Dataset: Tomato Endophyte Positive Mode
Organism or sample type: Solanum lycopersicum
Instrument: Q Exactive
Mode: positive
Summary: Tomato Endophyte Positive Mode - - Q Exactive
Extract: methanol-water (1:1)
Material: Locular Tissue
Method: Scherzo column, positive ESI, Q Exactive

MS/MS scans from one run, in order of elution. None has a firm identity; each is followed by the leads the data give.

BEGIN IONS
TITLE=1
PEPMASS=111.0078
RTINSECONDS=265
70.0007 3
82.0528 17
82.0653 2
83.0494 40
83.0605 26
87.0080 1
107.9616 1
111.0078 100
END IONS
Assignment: Best ion formula, uncertain: C5H3O3+. Another ion of the same compound would help confirm this.

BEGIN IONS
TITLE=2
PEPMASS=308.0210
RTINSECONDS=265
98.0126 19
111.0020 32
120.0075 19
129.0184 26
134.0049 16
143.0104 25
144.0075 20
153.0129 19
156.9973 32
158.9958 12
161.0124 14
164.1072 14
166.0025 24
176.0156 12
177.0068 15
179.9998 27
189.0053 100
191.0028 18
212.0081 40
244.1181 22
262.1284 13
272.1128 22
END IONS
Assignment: Reads as calcium adduct ion (CaC9H15NO6Cl+).

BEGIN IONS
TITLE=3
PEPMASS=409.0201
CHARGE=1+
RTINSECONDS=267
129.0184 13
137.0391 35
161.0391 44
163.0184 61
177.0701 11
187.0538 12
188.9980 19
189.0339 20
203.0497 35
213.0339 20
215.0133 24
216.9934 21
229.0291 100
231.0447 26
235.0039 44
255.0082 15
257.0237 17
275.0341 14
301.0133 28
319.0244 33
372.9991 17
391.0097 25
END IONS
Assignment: Reads as metal adduct ion.

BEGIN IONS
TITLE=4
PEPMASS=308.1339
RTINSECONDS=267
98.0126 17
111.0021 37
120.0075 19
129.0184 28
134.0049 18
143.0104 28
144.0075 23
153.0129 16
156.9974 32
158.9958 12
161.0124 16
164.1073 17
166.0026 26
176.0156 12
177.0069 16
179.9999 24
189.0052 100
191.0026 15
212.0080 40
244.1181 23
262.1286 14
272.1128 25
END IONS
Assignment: Composition C12H22NO8+; not identified further. A better scan would help confirm this. Some main peaks are unassigned, so the spectrum may be mixed.

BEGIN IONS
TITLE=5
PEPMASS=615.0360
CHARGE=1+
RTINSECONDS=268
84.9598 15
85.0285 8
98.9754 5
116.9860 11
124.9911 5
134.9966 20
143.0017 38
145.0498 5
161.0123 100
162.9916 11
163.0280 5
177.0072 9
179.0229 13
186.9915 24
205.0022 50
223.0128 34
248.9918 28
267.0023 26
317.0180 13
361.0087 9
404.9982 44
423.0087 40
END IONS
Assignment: Tentative formulas, best first: C21H21NaO18P+, score 0.15. Fragments with one fitting formula: 145.0498 C6H9O4+, 85.0285 C4H5O2+.

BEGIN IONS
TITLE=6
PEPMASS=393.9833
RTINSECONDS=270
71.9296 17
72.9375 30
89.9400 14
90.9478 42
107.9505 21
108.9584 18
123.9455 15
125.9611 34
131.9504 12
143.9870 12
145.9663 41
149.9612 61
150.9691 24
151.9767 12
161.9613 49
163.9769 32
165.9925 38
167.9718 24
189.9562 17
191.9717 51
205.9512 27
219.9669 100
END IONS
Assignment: Reads as inorganic or metal-containing ion.

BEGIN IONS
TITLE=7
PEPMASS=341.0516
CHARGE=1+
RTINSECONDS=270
70.0655 4
81.0338 2
84.0811 5
98.9842 2
109.0286 2
110.0713 3
115.0368 100 C3H8NaO3+
149.0214 11
212.9831 5
230.9939 26
249.0042 22 C6H10NaO7S+
341.0518 36 C9H18NaO10S+ precursor
END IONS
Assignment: Tentatively O=S(=O)(O)CC1OC(OCC(O)CO)C(O)C(O)C1O or a related isomer (C9H18O10S, [M+Na]+). Class: Glycerolipids.
Chance of each structure for C9H18O10S [M+Na]+: O=S(=O)(O)CC1OC(OCC(O)CO)C(O)C(O)C1O, p=0.70 | O=S(=O)(O)CC1OC(OC(CO)CO)C(O)C(O)C1O, p=0.13 | none of these, p=0.17

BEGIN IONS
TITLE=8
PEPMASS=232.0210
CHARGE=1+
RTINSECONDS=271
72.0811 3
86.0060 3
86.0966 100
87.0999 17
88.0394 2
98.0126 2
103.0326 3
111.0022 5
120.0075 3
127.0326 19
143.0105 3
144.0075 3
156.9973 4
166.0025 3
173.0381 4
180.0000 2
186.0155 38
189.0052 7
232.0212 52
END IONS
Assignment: Best ion formula, uncertain: C7H10N3O2S2+. A better scan would help confirm this. Some main peaks are unassigned, so the spectrum may be mixed.

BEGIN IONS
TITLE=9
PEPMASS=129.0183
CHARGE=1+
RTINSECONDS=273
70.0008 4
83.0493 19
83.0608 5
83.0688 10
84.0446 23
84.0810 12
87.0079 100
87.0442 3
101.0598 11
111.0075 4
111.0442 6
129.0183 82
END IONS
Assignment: Precursor loses C2H2O to 87.0079. Fragments with one fitting formula: 87.0079 C3H3O3+.

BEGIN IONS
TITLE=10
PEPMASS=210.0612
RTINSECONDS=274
72.9119 3
84.0450 4
87.0442 4
105.0704 4
111.0079 6 C5H3O3+
118.0498 6
120.0811 6
122.0600 4
124.0760 18
129.0184 98 C5H5O4+
136.0399 6
139.0029 27
146.0968 6
147.0285 40 C5H7O5+
150.0916 4
157.0136 46 C6H5O5+
164.0706 7
164.1074 100
175.0240 5 C6H7O6+
192.0662 5
192.1022 15
195.8127 4
END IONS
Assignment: Likely Citric acid, O=C(O)CC(O)(CC(=O)O)C(=O)O (C6H8O7, [M+NH4]+). Class: Carboxylic acids and derivatives.
Chance of each structure for C6H8O7 [M+NH4]+: Citric acid, O=C(O)CC(O)(CC(=O)O)C(=O)O, p=0.85 | none of these, p=0.15

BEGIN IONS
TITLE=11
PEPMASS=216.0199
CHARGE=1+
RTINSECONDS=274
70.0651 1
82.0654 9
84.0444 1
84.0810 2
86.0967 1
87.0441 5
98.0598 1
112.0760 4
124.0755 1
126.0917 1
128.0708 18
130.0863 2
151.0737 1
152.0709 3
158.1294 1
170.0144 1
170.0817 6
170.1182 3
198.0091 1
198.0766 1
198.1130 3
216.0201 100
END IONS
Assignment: No confident match or formula.

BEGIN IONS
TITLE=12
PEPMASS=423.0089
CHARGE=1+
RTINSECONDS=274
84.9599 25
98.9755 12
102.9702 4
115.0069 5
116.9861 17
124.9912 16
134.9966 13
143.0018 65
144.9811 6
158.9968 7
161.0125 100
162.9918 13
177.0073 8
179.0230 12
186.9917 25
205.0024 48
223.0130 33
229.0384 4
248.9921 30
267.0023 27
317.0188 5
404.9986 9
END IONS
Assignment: Reads as metal adduct ion.

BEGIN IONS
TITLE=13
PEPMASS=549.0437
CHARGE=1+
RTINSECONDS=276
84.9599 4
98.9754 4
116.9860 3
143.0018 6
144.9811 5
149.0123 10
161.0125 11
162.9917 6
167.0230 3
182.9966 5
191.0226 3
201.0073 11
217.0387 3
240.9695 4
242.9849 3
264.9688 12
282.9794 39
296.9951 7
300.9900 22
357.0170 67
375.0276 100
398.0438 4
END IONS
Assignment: Tentative formulas, best first: C16H24ClN2O13P2+, score 0.11.

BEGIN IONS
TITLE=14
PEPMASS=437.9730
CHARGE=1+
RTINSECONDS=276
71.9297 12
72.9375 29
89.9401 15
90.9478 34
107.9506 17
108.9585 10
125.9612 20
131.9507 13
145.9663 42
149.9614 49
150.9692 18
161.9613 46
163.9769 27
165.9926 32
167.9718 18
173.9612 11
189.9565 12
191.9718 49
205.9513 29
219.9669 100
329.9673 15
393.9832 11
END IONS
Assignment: Reads as inorganic or metal-containing ion.

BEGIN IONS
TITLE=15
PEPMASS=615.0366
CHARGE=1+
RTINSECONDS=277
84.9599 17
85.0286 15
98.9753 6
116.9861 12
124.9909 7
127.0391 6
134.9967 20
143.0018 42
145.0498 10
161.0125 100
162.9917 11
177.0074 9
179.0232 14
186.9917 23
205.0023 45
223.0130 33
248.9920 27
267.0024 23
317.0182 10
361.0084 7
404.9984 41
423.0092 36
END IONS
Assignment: Fragments with one fitting formula: 145.0498 C6H9O4+, 127.0391 C6H7O3+, 85.0286 C4H5O2+.

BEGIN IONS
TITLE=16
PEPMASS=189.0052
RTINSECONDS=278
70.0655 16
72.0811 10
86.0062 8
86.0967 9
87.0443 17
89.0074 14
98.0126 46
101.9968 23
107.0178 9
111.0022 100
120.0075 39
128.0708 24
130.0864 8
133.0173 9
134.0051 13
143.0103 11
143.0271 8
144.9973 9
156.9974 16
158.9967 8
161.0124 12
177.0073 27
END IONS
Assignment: No annotation.

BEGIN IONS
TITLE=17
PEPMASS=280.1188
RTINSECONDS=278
72.0812 67 C4H10N+
87.0317 21
91.0213 24
91.0544 30 C7H7+
100.0218 18
114.0914 29 C6H12NO+
118.0864 21 C5H12NO2+
120.0809 52 C8H10N+
127.0214 38
130.0654 20 C9H8N+
131.0580 18
132.0810 30 C9H10N+
146.0273 30
156.0812 22 C11H10N+
163.0426 53
196.0972 29 C10H14NO3+
198.0934 30
216.1029 24 C13H14NO2+
234.1136 100 C13H16NO3+
244.0996 17
262.1076 74 C14H16NO4+
280.1195 59 C14H18NO5+ precursor
END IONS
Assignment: Composition C14H18NO5+; not identified further. A better scan would help confirm this.

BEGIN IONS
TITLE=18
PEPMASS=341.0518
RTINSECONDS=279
70.0655 4
81.0339 2
84.0811 4
110.0714 3
115.0368 100 C3H8NaO3+
130.0865 3
148.0396 2
149.0213 11
207.0630 2
212.9831 5
230.9939 26
249.0042 22 C6H10NaO7S+
341.0518 33 C9H18NaO10S+ precursor
END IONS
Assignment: Tentatively O=S(=O)(O)CC1OC(OCC(O)CO)C(O)C(O)C1O or a related isomer (C9H18O10S, [M+Na]+). Class: Glycerolipids.
Chance of each structure for C9H18O10S [M+Na]+: O=S(=O)(O)CC1OC(OCC(O)CO)C(O)C(O)C1O, p=0.70 | O=S(=O)(O)CC1OC(OC(CO)CO)C(O)C(O)C1O, p=0.13 | none of these, p=0.17

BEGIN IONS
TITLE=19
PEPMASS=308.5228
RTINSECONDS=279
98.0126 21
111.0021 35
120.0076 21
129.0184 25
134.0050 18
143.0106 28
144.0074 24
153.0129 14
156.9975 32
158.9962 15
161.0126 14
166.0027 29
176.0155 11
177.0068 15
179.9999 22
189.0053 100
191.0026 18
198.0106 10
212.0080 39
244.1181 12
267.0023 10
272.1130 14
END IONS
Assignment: No annotation.

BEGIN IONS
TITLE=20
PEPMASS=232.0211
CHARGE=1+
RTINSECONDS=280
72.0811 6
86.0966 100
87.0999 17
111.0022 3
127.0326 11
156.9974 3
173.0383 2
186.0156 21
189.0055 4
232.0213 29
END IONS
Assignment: Best ion formula, uncertain: C7H10N3O2S2+. A better scan would help confirm this. Some main peaks are unassigned, so the spectrum may be mixed.

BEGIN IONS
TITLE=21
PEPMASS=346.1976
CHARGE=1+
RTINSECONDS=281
72.0811 42 C4H10N+
86.0966 100 C5H12N+
184.0973 4 C9H14NO3+
185.1651 56 C10H21N2O+
213.1600 20 C11H21N2O2+
233.1135 8 C9H17N2O5+
END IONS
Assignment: Ion C15H28N3O6+, likely [M+H]+ of C15H27N3O6; structure open. Class: Polypeptides.
Chance of each structure for C15H27N3O6 [M+H]+: Leu-Val-Asp, CC(C)CC(N)C(=O)NC(C(=O)NC(CC(=O)O)C(=O)O)C(C)C, p=0.30 | Ile-Val-Asp, CCC(C)C(N)C(=O)NC(C(=O)NC(CC(=O)O)C(=O)O)C(C)C, p=0.10 | none of these, p=0.60

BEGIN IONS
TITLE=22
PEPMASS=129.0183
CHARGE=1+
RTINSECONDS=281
70.0012 3
72.0809 2
83.0130 3
83.0496 16
83.0605 3
83.0689 4
84.0445 20
84.0807 3
87.0078 100 C3H3O3+
87.0439 3
101.0599 10
105.0187 2
111.0080 3
111.0442 11
129.0184 72 C5H5O4+ precursor
END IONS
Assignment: Best ion formula, uncertain: C5H5O4+.
Chance of each structure: 2-methylidene-1,3-dioxane-4,6-dione, C=C1OC(=O)CC(=O)O1 as [M+H]+, p=0.05 | Acetonedicarboxylic acid, O=C(O)CC(=O)CC(=O)O as [M+H-H2O]+, p=0.05 | 3-acetyloxy-3-oxopropanoic acid, CC(=O)OC(=O)CC(=O)O as [M+H-H2O]+, p=0.04 | 1,4-dioxepine-5,7-dione, O=C1CC(=O)OC=CO1 as [M+H]+, p=0.03 | none of these, p=0.83
